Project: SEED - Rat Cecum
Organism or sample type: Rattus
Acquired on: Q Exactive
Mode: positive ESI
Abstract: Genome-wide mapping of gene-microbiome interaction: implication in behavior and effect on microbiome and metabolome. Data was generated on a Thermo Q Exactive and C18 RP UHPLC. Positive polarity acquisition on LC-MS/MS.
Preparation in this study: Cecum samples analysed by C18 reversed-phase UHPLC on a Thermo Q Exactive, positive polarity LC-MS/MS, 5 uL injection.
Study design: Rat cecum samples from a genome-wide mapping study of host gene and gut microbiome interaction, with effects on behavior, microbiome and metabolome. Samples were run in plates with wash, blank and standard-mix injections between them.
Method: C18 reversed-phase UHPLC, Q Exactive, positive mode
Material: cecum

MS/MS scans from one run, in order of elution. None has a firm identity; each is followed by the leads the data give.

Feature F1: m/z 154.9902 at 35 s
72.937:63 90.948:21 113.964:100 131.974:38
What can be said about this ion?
Reads as inorganic or metal-containing ion. Confidence 0.80.

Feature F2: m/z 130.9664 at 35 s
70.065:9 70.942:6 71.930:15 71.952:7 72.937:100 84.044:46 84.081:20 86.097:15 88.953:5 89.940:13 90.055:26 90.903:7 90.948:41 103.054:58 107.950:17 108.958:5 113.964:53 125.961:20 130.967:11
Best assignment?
Likely iron adduct ion: FeC2H5NO2+. Confidence 0.97.

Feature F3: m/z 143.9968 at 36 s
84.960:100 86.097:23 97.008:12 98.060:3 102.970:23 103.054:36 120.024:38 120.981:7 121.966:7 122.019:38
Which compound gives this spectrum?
Reads as inorganic or metal-containing ion. A better scan would help confirm this. Confidence 0.78.

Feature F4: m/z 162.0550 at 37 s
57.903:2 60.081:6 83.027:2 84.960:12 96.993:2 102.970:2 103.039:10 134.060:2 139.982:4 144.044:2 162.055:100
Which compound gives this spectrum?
The ion is C9H8NO2+.

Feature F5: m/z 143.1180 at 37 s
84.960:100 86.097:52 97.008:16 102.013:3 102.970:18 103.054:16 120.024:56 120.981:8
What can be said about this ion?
C7H15N2O+; most likely C7H14N2O as [M+H]+. No structure assigned. Much of the strong signal is not assigned to this ion.

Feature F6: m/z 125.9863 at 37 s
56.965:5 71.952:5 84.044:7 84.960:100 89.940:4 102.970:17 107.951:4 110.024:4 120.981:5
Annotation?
Likely calcium adduct ion: CaC3H4NO2+. Confidence 0.65.

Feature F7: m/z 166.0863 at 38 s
84.960:35 102.970:7 120.081:100[C8H10N+] 121.084:5 142.967:22 166.086:4[C9H12NO2+ (precursor)]
Which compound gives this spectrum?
Tentatively Phenylalanine, NC(Cc1ccccc1)C(=O)O or a related isomer (C9H11NO2, [M+H]+). Class: Carboxylic acids and derivatives. Confidence 0.68.
Chance of each structure for C9H11NO2 [M+H]+: Phenylalanine, NC(Cc1ccccc1)C(=O)O 43%; something else 57%

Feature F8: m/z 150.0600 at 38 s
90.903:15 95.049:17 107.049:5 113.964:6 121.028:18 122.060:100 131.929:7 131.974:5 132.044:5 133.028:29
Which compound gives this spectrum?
Unassigned.
